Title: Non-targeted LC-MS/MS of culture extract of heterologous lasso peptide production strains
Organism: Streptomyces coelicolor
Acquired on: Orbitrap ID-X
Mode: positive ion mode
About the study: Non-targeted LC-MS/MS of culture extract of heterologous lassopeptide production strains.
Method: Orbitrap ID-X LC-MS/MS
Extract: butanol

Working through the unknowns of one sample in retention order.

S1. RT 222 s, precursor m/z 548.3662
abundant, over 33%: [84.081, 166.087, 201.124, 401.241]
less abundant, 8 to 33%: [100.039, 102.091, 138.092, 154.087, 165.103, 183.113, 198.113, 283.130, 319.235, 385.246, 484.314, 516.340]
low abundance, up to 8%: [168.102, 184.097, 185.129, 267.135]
Ion C25H50N5O8+, likely [M+H]+ of C25H49N5O8; structure open. Confidence 0.83.
Peak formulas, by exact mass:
  m/z 516.340 C24H46N5O7+ (CH4O lost)
  m/z 484.314 C23H42N5O6+ (C2H8O2 lost)
  m/z 319.235 C14H31N4O4+
  m/z 283.130 C13H19N2O5+
  m/z 267.135 C13H19N2O4+
  m/z 201.124 C9H17N2O3+
  m/z 198.113 C10H16NO3+
  m/z 185.129 C9H17N2O2+
  m/z 184.097 C9H14NO3+
  m/z 183.113 C9H15N2O2+
  m/z 168.102 C9H14NO2+
  m/z 166.087 C9H12NO2+
  m/z 165.103 C9H13N2O+
  m/z 154.087 C8H12NO2+
  m/z 138.092 C8H12NO+
  m/z 102.091 C5H12NO+
  m/z 100.039 C4H6NO2+
  m/z 84.081 C5H10N+

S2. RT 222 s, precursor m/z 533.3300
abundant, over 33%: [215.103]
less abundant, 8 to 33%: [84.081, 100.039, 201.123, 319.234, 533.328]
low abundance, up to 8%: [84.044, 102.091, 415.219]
Ion C23H45N6O8+, likely [M+H]+ of C23H44N6O8; structure open. Likely class: Fatty Acyls. Confidence 1.00.
Candidates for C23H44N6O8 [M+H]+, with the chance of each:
  30% NCCCCCN(O)C(=O)CCC(=O)NCCCCCN(O)C(=O)CCC(=O)NCCCCC[N+](=O)[O-]
  4% NCCCCCN(O)C(=O)CCC(O)=NCCCCCN(O)C(=O)CCC(O)=NCCCCN(O)C=O (in silico)
  66% not listed
Peak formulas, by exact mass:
  m/z 533.328 precursor
  m/z 415.219 C18H31N4O7+
  m/z 319.234 C14H31N4O4+
  m/z 215.103 C9H15N2O4+
  m/z 201.123 C9H17N2O3+
  m/z 102.091 C5H12NO+
  m/z 100.039 C4H6NO2+
  m/z 84.081 C5H10N+
  m/z 84.044 C4H6NO+

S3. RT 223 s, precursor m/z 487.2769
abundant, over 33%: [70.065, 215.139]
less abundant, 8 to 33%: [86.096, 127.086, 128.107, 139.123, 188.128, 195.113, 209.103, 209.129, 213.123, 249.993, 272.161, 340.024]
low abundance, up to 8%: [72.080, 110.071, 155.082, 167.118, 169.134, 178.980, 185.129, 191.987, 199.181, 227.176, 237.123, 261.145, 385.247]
Tentative formulas, best first: C22H39N4O8+, score 0.17. Fragments with one fitting formula: 167.118 C9H15N2O+, 155.082 C7H11N2O2+, 139.123 C8H15N2+, 110.071 C5H8N3+, 86.096 C5H12N+, 72.080 C4H10N+, 70.065 C4H8N+. Commonly read as 86.096 (leucine or isoleucine immonium), 70.065 (proline immonium), though other structures fit.

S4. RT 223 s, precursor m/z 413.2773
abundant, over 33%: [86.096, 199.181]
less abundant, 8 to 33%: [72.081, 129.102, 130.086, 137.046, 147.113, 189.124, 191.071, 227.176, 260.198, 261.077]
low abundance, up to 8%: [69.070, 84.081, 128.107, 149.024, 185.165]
Ion C20H37N4O5+, likely [M+H]+ of C20H36N4O5; structure open. Confidence 0.72.
Peak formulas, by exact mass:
  m/z 227.176 C12H23N2O2+
  m/z 199.181 C11H23N2O+
  m/z 191.071 C11H11O3+
  m/z 189.124 C8H17N2O3+
  m/z 185.165 C10H21N2O+
  m/z 149.024 C8H5O3+
  m/z 147.113 C6H15N2O2+
  m/z 137.046 C5H5N4O+
  m/z 130.086 C6H12NO2+
  m/z 129.102 C6H13N2O+
  m/z 128.107 C7H14NO+
  m/z 86.096 C5H12N+
  m/z 84.081 C5H10N+
  m/z 72.081 C4H10N+
  m/z 69.070 C5H9+

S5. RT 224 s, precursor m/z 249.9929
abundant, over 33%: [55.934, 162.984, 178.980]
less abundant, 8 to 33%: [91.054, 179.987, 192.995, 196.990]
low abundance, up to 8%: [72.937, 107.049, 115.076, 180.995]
No annotation.

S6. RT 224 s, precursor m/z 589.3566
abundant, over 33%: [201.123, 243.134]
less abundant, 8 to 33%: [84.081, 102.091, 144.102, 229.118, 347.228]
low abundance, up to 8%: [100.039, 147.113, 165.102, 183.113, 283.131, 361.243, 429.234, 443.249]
Tentatively CC(=O)N(O)CCCCCNC(=O)CCC(=O)N(O)CCCCCNC(=O)CCC(=O)N(O)CCCCCNC=O or a related isomer (C26H48N6O9, [M+H]+). Likely class: Fatty Acyls. Confidence 0.51.
Candidates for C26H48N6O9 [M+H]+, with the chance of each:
  15% CC(=O)N(O)CCCCCNC(=O)CCC(=O)N(O)CCCCCNC(=O)CCC(=O)N(O)CCCCCNC=O
  4% CC(=O)NCCCCN(O)C(=O)CCC(=O)NCCCCCN(O)C(=O)CCC(=O)NCCCCCN(O)C(C)=O (in silico)
  3% CC(=O)N(O)CCCCCNC(=O)CCC(=O)N(O)CCCCCNC(=O)CCC(=O)NCCCCC(N)C(=O)O (in silico)
  78% not listed
Peak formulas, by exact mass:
  m/z 443.249 C20H35N4O7+
  m/z 429.234 C19H33N4O7+
  m/z 361.243 C16H33N4O5+
  m/z 347.228 C15H31N4O5+
  m/z 283.131 C14H15N6O+
  m/z 243.134 C11H19N2O4+
  m/z 229.118 C10H17N2O4+
  m/z 201.123 C9H17N2O3+
  m/z 183.113 C9H15N2O2+
  m/z 165.102 C9H13N2O+
  m/z 147.113 C6H15N2O2+
  m/z 144.102 C7H14NO2+
  m/z 102.091 C5H12NO+
  m/z 100.039 C4H6NO2+
  m/z 84.081 C5H10N+

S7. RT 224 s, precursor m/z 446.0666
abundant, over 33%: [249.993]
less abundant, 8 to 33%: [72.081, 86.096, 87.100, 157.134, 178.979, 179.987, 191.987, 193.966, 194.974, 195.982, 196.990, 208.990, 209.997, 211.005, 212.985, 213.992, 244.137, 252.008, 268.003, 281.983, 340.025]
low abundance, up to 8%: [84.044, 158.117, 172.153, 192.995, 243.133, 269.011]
Tentative formulas, best first: C19H16N3O8S+, score 0.37. Fragments with one fitting formula: 157.134 C8H17N2O+, 86.096 C5H12N+, 84.044 C4H6NO+, 72.081 C4H10N+. Commonly read as 86.096 (leucine or isoleucine immonium), though other structures fit.

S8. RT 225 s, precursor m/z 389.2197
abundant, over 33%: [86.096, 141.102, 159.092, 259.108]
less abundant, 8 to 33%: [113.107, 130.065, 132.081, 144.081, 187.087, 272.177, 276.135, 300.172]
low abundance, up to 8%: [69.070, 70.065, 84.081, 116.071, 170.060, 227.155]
Tentatively CCC(C)C(NC(=O)C(N)Cc1c[nH]c2ccccc12)C(=O)NC(C)C(=O)O or a related isomer (C20H28N4O4, [M+H]+). Confidence 0.52.
Peak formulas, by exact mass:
  m/z 276.135 C14H18N3O3+
  m/z 272.177 C16H22N3O+
  m/z 259.108 C14H15N2O3+
  m/z 227.155 C15H19N2+
  m/z 187.087 C11H11N2O+
  m/z 170.060 C11H8NO+
  m/z 159.092 C10H11N2+
  m/z 144.081 C10H10N+
  m/z 141.102 C7H13N2O+
  m/z 132.081 C9H10N+
  m/z 130.065 C9H8N+
  m/z 116.071 C5H10NO2+
  m/z 113.107 C6H13N2+
  m/z 86.096 C5H12N+
  m/z 84.081 C5H10N+
  m/z 70.065 C4H8N+
  m/z 69.070 C5H9+

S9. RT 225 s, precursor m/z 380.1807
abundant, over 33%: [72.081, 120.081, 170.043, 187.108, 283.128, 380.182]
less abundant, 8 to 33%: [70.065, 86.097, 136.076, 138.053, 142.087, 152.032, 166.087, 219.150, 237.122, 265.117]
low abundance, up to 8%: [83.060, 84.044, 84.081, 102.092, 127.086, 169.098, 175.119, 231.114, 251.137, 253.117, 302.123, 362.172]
Best ion formula, uncertain: C18H26N3O6+. This scan alone may not settle the call. Confidence 0.50.
Candidates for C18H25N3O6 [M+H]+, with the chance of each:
  29% Asp-Val-Phe, CC(C)C(NC(=O)C(N)CC(=O)O)C(=O)NC(Cc1ccccc1)C(=O)O
  71% not listed
Peak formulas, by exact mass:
  m/z 380.182 precursor
  m/z 362.172 C18H24N3O5+ (H2O lost)
  m/z 283.128 C13H19N2O5+ (C5H7NO lost)
  m/z 265.117 C13H17N2O4+
  m/z 219.150 C13H19N2O+
  m/z 187.108 C8H15N2O3+
  m/z 169.098 C8H13N2O2+
  m/z 166.087 C9H12NO2+
  m/z 142.087 C7H12NO2+
  m/z 136.076 C8H10NO+
  m/z 127.086 C6H11N2O+
  m/z 120.081 C8H10N+
  m/z 102.092 C5H12NO+
  m/z 86.097 C5H12N+
  m/z 84.081 C5H10N+
  m/z 84.044 C4H6NO+
  m/z 83.060 C4H7N2+
  m/z 72.081 C4H10N+
  m/z 70.065 C4H8N+

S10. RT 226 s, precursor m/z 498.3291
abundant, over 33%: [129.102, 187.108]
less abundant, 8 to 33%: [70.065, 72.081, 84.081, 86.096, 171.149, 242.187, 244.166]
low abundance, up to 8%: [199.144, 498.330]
Best ion formula, uncertain: C24H44N5O6+. Confidence 0.51.
Peak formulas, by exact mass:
  m/z 498.330 precursor
  m/z 244.166 C11H22N3O3+
  m/z 242.187 C12H24N3O2+
  m/z 199.144 C10H19N2O2+
  m/z 187.108 C8H15N2O3+
  m/z 171.149 C9H19N2O+
  m/z 129.102 C6H13N2O+
  m/z 86.096 C5H12N+
  m/z 84.081 C5H10N+
  m/z 72.081 C4H10N+
  m/z 70.065 C4H8N+

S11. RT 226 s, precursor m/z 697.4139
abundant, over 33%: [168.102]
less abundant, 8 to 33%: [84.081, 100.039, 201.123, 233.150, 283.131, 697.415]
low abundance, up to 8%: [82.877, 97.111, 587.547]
Fragments with one fitting formula: 168.102 C9H14NO2+, 100.039 C4H6NO2+, 84.081 C5H10N+.

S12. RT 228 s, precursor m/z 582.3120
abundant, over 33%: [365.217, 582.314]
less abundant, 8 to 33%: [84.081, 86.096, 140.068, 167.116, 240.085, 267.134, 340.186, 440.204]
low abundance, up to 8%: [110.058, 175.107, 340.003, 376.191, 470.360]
Fragments with one fitting formula: 86.096 C5H12N+, 84.081 C5H10N+. Commonly read as 86.096 (leucine or isoleucine immonium), 84.081 (lysine or pipecolate immonium), though other structures fit.

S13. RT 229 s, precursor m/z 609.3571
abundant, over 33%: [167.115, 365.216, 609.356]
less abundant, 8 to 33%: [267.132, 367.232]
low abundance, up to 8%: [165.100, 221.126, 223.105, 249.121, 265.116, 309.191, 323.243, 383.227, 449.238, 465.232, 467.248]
Tentatively CC(=O)NCCCCCNC(=O)CCC(=O)N(O)CCCCCNC(=O)CCC(=O)N(O)CCCCCNC(C)=O or a related isomer (C27H50N6O8, [M+Na]+). Likely class: Fatty Acyls. Confidence 0.51.
Candidates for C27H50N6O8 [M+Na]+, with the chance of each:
  38% CC(=O)NCCCCCNC(=O)CCC(=O)N(O)CCCCCNC(=O)CCC(=O)N(O)CCCCCNC(C)=O
  9% CC(=O)NCCCCCNC(=O)CCC(=O)NCCCCCN(O)C(=O)CCC(=O)NCCCCCN(O)C(C)=O
  53% not listed
Peak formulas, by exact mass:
  m/z 609.356 precursor
  m/z 467.248 C20H36N4NaO7+
  m/z 465.232 C20H34N4NaO7+
  m/z 383.227 C16H32N4NaO5+
  m/z 267.132 C11H20N2NaO4+
  m/z 265.116 C11H18N2NaO4+
  m/z 249.121 C11H18N2NaO3+
  m/z 223.105 C9H16N2NaO3+
  m/z 221.126 C10H18N2NaO2+
  m/z 167.115 C7H16N2NaO+
  m/z 165.100 C7H14N2NaO+

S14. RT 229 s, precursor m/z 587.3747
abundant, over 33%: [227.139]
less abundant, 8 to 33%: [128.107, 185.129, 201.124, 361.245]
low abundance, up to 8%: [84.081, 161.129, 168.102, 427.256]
Tentatively CC(=O)NCCCCCNC(=O)CCC(=O)N(O)CCCCCNC(=O)CCC(=O)N(O)CCCCCNC(C)=O (C27H50N6O8, [M+H]+). Likely class: Fatty Acyls. Confidence 0.56.
Candidates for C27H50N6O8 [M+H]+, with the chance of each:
  56% CC(=O)NCCCCCNC(=O)CCC(=O)N(O)CCCCCNC(=O)CCC(=O)N(O)CCCCCNC(C)=O
  12% CC(=O)NCCCCCNC(=O)CCC(=O)NCCCCCN(O)C(=O)CCC(=O)NCCCCCN(O)C(C)=O
  32% not listed
Peak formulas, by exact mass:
  m/z 427.256 C20H35N4O6+
  m/z 361.245 C16H33N4O5+
  m/z 227.139 C11H19N2O3+
  m/z 201.124 C9H17N2O3+
  m/z 185.129 C9H17N2O2+
  m/z 168.102 C9H14NO2+
  m/z 161.129 C7H17N2O2+
  m/z 128.107 C7H14NO+
  m/z 84.081 C5H10N+

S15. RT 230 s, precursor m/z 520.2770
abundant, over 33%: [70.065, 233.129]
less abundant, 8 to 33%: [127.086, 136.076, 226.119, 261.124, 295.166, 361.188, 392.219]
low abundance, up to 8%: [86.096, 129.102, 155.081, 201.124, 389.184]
Ion C25H38N5O7+, likely [M+H]+ of C25H37N5O7; structure open. Confidence 0.81.
Peak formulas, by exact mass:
  m/z 361.188 C18H25N4O4+
  m/z 295.166 C15H23N2O4+
  m/z 261.124 C14H17N2O3+
  m/z 233.129 C13H17N2O2+
  m/z 226.119 C10H16N3O3+
  m/z 201.124 C9H17N2O3+
  m/z 155.081 C7H11N2O2+
  m/z 136.076 C8H10NO+
  m/z 129.102 C6H13N2O+
  m/z 127.086 C6H11N2O+
  m/z 86.096 C5H12N+
  m/z 70.065 C4H8N+
